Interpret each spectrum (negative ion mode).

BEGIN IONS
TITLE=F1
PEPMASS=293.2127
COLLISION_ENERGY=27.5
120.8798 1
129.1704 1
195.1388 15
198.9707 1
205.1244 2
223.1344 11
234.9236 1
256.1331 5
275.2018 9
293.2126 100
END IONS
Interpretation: Tentatively the lipid FA 18:3;O (C18H30O3, [M-H]-).
Annotated peaks: 195.1388: C12H19O2- (C6H10O lost); 205.1244: C13H17O2- (C5H12O lost); 223.1344: C13H19O3- (C5H10 lost); 275.2018: C18H27O2- (H2O lost); 293.2126: C18H29O3- (precursor)

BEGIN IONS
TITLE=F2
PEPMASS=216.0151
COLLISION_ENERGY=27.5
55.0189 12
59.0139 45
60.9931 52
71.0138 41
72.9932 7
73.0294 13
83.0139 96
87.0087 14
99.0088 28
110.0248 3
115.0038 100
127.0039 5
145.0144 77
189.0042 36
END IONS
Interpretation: Ion C7H6NO7-, likely [M-H]- of C7H7NO7; structure open.
Annotated peaks: 55.0189: C3H3O-; 59.0139: C2H3O2-; 60.9931: CHO3-; 71.0138: C3H3O2-; 72.9932: C2HO3-; 83.0139: C4H3O2-; 87.0087: C3H3O3-; 99.0088: C4H3O3-; 115.0038: C4H3O4-; 127.0039: C5H3O4- (C2H3NO3 lost); 145.0144: C5H5O5- (C2HNO2 lost); 189.0042: C6H5O7- (HCN lost)

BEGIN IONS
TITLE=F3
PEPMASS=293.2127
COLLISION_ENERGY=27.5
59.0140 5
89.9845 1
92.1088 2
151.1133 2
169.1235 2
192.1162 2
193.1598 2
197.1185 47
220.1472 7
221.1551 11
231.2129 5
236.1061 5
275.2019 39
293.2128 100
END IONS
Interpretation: Tentatively the lipid FA 18:3;O (C18H30O3, [M-H]-).
Annotated peaks: 59.0140: C2H3O2-; 169.1235: C10H17O2-; 197.1185: C11H17O3- (C7H12 lost); 220.1472: C14H20O2-•; 221.1551: C14H21O2- (C4H8O lost); 231.2129: C17H27- (CH2O3 lost); 275.2019: C18H27O2- (H2O lost); 293.2128: C18H29O3- (precursor)

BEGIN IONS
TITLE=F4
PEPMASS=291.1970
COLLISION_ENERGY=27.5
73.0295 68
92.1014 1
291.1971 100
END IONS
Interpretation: Ion C18H27O3-, likely [M-H]- of C18H28O3; structure open.
Annotated peaks: 73.0295: C3H5O2-; 291.1971: C18H27O3- (precursor)

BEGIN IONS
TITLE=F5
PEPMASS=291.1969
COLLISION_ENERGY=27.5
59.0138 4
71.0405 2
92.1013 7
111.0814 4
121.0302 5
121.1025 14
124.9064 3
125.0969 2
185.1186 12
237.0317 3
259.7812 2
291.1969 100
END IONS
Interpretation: Likely the lipid FA 18:4;O (C18H28O3, [M-H]-).
Annotated peaks: 59.0138: C2H3O2-; 111.0814: C7H11O-; 121.0302: C7H5O2-; 121.1025: C9H13-; 125.0969: C8H13O-; 185.1186: C10H17O3-; 291.1969: C18H27O3- (precursor)

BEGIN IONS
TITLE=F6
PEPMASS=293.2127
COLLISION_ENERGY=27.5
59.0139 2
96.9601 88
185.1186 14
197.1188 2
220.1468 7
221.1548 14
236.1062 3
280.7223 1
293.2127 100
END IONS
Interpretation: Ion formula C18H29O3-; adduct and structure open.

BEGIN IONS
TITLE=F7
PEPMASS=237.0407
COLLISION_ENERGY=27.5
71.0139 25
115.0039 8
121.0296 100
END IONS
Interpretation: Tentatively 2-(benzoyloxy)butanedioic acid, O=C(O)CC(OC(=O)c1ccccc1)C(=O)O (C11H10O6, [M-H]-).
Annotated peaks: 71.0139: C3H3O2-; 115.0039: C4H3O4-; 121.0296: C7H5O2-
Structure candidates for C11H10O6 [M-H]-, most likely first: 2-(benzoyloxy)butanedioic acid, O=C(O)CC(OC(=O)c1ccccc1)C(=O)O 0.70; none of these 0.30

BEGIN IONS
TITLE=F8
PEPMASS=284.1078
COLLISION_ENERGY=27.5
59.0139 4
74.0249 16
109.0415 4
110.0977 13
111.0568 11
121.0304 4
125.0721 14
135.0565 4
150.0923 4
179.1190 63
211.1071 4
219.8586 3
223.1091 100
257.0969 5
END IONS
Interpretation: By mass alone: 125.0721 C6H9N2O-, 111.0568 C5H7N2O-, 110.0977 C7H12N-, 74.0249 C2H4NO2-. Commonly read as 74.0249 (glycinate), though other structures fit. Ranked ion formulas (unconfirmed): C12H18N3O3S- 0.35.

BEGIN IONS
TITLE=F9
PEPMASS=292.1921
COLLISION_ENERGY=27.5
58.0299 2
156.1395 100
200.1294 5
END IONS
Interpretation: Likely Nonivamide, CCCCCCCCC(=O)NCc1ccc(O)c(OC)c1 (C17H27NO3, [M-H]-).
Annotated peaks: 156.1395: C9H18NO- from *NC(=O)CCCCCCCC; 200.1294: C10H18NO3- (C7H8 lost)
Structure candidates for C17H27NO3 [M-H]-, most likely first: Nonivamide, CCCCCCCCC(=O)NCc1ccc(O)c(OC)c1 0.73; Nordihydrocapsaicin, COc1cc(CNC(=O)CCCCCC(C)C)ccc1O 0.16; none of these 0.11

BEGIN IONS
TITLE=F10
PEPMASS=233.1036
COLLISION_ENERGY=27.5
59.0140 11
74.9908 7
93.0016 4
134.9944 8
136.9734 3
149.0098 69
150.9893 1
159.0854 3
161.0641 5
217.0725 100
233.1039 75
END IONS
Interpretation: Ranked ion formulas (unconfirmed): C11H21OS2- 0.75. The first would be C11H22OS2 as [M-H]-. If C11H21OS2-: fragments: 217.0725 C10H17OS2-, 149.0098 C5H9OS2-, 134.9944 C4H7OS2-, 74.9908 C2H3OS-.

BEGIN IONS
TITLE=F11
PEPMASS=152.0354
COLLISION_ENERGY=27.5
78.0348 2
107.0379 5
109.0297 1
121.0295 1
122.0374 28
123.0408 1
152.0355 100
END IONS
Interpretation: Ion C7H6NO3-, likely [M-H]- of C7H7NO3; structure open.

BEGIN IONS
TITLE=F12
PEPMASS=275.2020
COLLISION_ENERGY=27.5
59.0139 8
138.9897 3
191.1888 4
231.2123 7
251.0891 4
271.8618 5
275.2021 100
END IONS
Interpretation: Ion formula C18H27O2-; adduct and structure open.

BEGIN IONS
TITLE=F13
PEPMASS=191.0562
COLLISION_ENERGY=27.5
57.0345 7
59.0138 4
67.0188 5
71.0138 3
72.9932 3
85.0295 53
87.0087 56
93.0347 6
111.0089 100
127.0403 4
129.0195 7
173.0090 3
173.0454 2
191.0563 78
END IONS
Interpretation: Likely Quinic acid, O=C(O)C1(O)CC(O)C(O)C(O)C1 (C7H12O6, [M-H]-).
Annotated peaks: 57.0345: C3H5O-; 59.0138: C2H3O2- acetate or sugar cross-ring ion; 67.0188: C4H3O-; 85.0295: C4H5O2-; 87.0087: C3H3O3-; 93.0347: C6H5O- (CH6O5 lost); 111.0089: C5H3O3- (C2H8O3 lost); 129.0195: C5H5O4- (C2H6O2 lost); 191.0563: C7H11O6- (precursor)
Structure candidates for C7H12O6 [M-H]-, most likely first: Quinic acid, O=C(O)C1(O)CC(O)C(O)C(O)C1 0.81; none of these 0.19

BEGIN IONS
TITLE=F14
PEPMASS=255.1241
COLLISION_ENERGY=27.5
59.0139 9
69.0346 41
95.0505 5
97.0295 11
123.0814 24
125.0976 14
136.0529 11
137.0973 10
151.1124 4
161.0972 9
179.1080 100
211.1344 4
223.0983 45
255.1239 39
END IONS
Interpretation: Tentatively the lipid FA 12:3;O3 methyl ester (C13H20O5, [M-H]-).
Annotated peaks: 59.0139: C2H3O2-; 69.0346: C4H5O-; 95.0505: C6H7O-; 97.0295: C5H5O2-; 123.0814: C8H11O-; 125.0976: C8H13O-; 136.0529: C8H8O2-•; 137.0973: C9H13O-; 151.1124: C10H15O-; 161.0972: C11H13O- (C2H6O4 lost); 179.1080: C11H15O2- (C2H4O3 lost); 211.1344: C12H19O3- (CO2 lost); 223.0983: C12H15O4- (CH4O lost); 255.1239: C13H19O5- (precursor)

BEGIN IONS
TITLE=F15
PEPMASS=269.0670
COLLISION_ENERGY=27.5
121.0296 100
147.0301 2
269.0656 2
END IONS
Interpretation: Best ion formula, uncertain: C12H13O7-.
Annotated peaks: 121.0296: C7H5O2-; 269.0656: C12H13O7- (precursor)

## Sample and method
Study organism: Prunus persica
Mass spectrometer: Q Exactive
Dataset: Reference metabolome of Prunus persica, several tissues, redundant spectra removed
